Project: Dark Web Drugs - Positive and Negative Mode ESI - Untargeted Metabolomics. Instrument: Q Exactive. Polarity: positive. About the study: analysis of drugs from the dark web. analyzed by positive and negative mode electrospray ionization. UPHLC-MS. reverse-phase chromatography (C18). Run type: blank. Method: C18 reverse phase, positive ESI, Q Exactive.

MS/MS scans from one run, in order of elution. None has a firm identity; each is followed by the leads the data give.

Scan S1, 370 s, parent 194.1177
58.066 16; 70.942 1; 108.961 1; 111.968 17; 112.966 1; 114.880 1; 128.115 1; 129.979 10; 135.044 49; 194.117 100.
Best ion formula, uncertain: C11H16NO2+. The call may need more than this one scan. Estimated probability 0.84.
Structure candidates for C11H16NO2 [M]+, most likely first: 41% (4-carboxyphenyl)methyl-trimethylazanium, C[N+](C)(C)Cc1ccc(C(=O)O)cc1; 4% (3-carboxyphenyl)methyl-trimethylazanium, C[N+](C)(C)Cc1cccc(C(=O)O)c1; 55% something else
Fragment ions: 58.066 C3H8N+; 135.044 C8H7O2+; 194.117 C11H16NO2+ (precursor)

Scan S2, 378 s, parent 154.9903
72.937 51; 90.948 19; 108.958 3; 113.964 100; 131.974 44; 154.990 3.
Likely inorganic or metal-containing ion. Estimated probability 0.80.

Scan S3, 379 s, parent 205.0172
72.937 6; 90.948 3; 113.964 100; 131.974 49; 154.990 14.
Likely inorganic or metal-containing ion. Estimated probability 0.80.

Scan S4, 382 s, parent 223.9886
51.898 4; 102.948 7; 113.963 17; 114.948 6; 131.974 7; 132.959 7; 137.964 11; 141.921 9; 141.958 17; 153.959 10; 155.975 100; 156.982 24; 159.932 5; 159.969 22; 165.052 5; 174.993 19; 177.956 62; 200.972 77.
Likely inorganic or metal-containing ion. Estimated probability 0.80.

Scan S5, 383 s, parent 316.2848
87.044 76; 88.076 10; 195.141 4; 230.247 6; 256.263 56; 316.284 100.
Likely formula C18H37NO3 ([M+H]+, ion C18H38NO3+). Estimated probability 0.81.
Structure candidates for C18H37NO3 [M+H]+, most likely first: 52% 2-[dodecyl(2-hydroxyethyl)amino]ethyl acetate, CCCCCCCCCCCCN(CCO)CCOC(C)=O; 48% something else
Fragment ions: 87.044 C4H7O2+; 88.076 C4H10NO+; 230.247 C14H32NO+; 256.263 C16H34NO+; 316.284 C18H38NO3+ (precursor)

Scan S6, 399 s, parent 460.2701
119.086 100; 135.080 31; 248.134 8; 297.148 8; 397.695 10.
Tentative formulas, best first: C26H38NO6+ (75% of fragment height). Under C26H38NO6+: fragment formulas: 297.148 C19H21O3+, 135.080 C9H11O+, 119.086 C9H11+.

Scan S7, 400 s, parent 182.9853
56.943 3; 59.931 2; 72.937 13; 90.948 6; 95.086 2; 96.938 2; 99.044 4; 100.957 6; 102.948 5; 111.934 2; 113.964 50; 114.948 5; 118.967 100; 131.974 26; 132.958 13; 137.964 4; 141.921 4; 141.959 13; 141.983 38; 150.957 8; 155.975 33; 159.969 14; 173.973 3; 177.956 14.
Likely inorganic or metal-containing ion. Estimated probability 0.80.

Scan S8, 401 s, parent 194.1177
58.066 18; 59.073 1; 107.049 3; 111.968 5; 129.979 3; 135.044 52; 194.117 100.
[M]+ of C11H16NO2; best candidate, uncertain: (4-carboxyphenyl)methyl-trimethylazanium, C[N+](C)(C)Cc1ccc(C(=O)O)cc1. Estimated probability 0.58.
Structure candidates for C11H16NO2 [M]+, most likely first: 58% (4-carboxyphenyl)methyl-trimethylazanium, C[N+](C)(C)Cc1ccc(C(=O)O)cc1; 6% (3-carboxyphenyl)methyl-trimethylazanium, C[N+](C)(C)Cc1cccc(C(=O)O)c1; 36% something else
Fragment ions: 58.066 C3H8N+; 107.049 C7H7O+; 135.044 C8H7O2+; 194.117 C11H16NO2+ (precursor)

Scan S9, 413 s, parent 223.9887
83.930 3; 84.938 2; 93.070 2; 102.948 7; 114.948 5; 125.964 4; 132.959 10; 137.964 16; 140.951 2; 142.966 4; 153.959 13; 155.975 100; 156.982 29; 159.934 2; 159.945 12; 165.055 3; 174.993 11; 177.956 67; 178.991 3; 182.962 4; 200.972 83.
Likely inorganic or metal-containing ion. Estimated probability 0.80.

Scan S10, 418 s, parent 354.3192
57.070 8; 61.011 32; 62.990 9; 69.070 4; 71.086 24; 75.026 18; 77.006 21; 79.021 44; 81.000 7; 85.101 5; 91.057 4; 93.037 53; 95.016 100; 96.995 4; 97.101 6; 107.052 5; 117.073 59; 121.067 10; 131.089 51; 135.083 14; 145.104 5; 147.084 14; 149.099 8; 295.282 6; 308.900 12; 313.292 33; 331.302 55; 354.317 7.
Not annotated.

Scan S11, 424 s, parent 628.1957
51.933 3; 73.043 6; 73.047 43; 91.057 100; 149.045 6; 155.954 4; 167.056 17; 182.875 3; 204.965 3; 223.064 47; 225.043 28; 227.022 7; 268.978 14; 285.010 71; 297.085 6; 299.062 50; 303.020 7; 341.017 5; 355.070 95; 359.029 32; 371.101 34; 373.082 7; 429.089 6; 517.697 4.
Likely siloxane background ion. Estimated probability 0.95.

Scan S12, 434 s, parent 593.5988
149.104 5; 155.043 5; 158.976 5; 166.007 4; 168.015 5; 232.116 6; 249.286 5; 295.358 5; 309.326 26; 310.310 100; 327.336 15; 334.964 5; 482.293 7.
Best ion formula, uncertain: C38H77N2O2+. The call may need more than this one scan. Estimated probability 0.74.
Structure candidates for C38H76N2O2 [M+H]+, most likely first: 41% CCCCCCCCCCCCCCCCCC(=O)NCCNC(=O)CCCCCCCCCCCCCCCCC; 59% something else
Fragment ions: 309.326 C20H41N2+; 310.310 C20H40NO+; 327.336 C20H43N2O+

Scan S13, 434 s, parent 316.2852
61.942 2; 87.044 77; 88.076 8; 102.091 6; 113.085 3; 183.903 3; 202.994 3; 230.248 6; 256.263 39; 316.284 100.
Likely formula C18H37NO3 ([M+H]+, ion C18H38NO3+). Estimated probability 0.81.
Structure candidates for C18H37NO3 [M+H]+, most likely first: 52% 2-[dodecyl(2-hydroxyethyl)amino]ethyl acetate, CCCCCCCCCCCCN(CCO)CCOC(C)=O; 48% something else
Fragment ions: 87.044 C4H7O2+; 88.076 C4H10NO+; 102.091 C5H12NO+; 230.248 C14H32NO+; 256.263 C16H34NO+; 316.284 C18H38NO3+ (precursor)

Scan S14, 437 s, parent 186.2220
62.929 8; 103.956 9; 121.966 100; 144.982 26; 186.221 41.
Best ion formula, uncertain: C12H28N+. Some main peaks are unassigned, so the spectrum may be mixed.

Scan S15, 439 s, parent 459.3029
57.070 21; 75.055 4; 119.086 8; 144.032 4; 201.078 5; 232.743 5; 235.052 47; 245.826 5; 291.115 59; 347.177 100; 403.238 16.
Likely formula C28H43O3P ([M+H]+, ion C28H44O3P+). Likely class: Benzene and substituted derivatives. Estimated probability 0.88.
Structure candidates for C28H43O3P [M+H]+, most likely first: 49% bis(2,4-ditert-butylphenyl) hydrogen phosphite, CC(C)(C)c1ccc(OP(O)Oc2ccc(C(C)(C)C)cc2C(C)(C)C)c(C(C)(C)C)c1; 3% bis(3,5-ditert-butylphenyl) hydrogen phosphite, CC(C)(C)c1cc(OP(O)Oc2cc(C(C)(C)C)cc(C(C)(C)C)c2)cc(C(C)(C)C)c1; 3% bis(3,4-ditert-butylphenyl) hydrogen phosphite, CC(C)(C)c1ccc(OP(O)Oc2ccc(C(C)(C)C)c(C(C)(C)C)c2)cc1C(C)(C)C; 45% something else
Fragment ions: 57.070 C4H9+; 119.086 C9H11+; 235.052 C12H12O3P+; 291.115 C16H20O3P+; 347.177 C20H28O3P+; 403.238 C24H36O3P+

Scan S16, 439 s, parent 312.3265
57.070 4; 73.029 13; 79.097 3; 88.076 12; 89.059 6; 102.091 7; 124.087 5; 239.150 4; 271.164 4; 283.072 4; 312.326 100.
The ion is C20H42NO+. A better scan would help confirm this.

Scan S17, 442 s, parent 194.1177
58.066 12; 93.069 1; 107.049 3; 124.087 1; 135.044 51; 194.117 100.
[M]+ of C11H16NO2; best candidate, uncertain: (4-carboxyphenyl)methyl-trimethylazanium, C[N+](C)(C)Cc1ccc(C(=O)O)cc1. Estimated probability 0.58.
Structure candidates for C11H16NO2 [M]+, most likely first: 58% (4-carboxyphenyl)methyl-trimethylazanium, C[N+](C)(C)Cc1ccc(C(=O)O)cc1; 6% (3-carboxyphenyl)methyl-trimethylazanium, C[N+](C)(C)Cc1cccc(C(=O)O)c1; 36% something else
Fragment ions: 58.066 C3H8N+; 107.049 C7H7O+; 135.044 C8H7O2+; 194.117 C11H16NO2+ (precursor)

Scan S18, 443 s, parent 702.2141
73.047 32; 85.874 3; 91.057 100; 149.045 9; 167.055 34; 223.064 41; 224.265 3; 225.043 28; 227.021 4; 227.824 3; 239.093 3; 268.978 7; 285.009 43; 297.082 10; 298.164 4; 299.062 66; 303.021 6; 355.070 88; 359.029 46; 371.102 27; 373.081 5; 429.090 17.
Likely siloxane background ion. Estimated probability 0.95.

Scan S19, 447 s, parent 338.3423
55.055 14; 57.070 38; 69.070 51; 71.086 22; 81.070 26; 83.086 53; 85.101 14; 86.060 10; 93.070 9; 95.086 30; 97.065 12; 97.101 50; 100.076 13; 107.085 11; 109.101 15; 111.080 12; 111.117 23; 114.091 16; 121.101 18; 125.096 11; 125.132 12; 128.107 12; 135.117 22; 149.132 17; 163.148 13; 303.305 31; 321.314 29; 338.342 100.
Likely formula C22H43NO ([M+H]+, ion C22H44NO+). Likely class: Fatty Acyls. Estimated probability 0.94.
Fragment ions: 55.055 C4H7+; 57.070 C4H9+; 69.070 C5H9+; 71.086 C5H11+; 81.070 C6H9+; 83.086 C6H11+; 85.101 C6H13+; 86.060 C4H8NO+; 93.070 C7H9+; 95.086 C7H11+; 97.065 C6H9O+; 97.101 C7H13+; 100.076 C5H10NO+; 107.085 C8H11+; 109.101 C8H13+; 111.080 C7H11O+; 111.117 C8H15+; 114.091 C6H12NO+; 121.101 C9H13+; 125.096 C8H13O+; 125.132 C9H17+; 128.107 C7H14NO+; 135.117 C10H15+; 149.132 C11H17+; 163.148 C12H19+; 303.305 C22H39+; 321.314 C22H41O+; 338.342 C22H44NO+ (precursor)
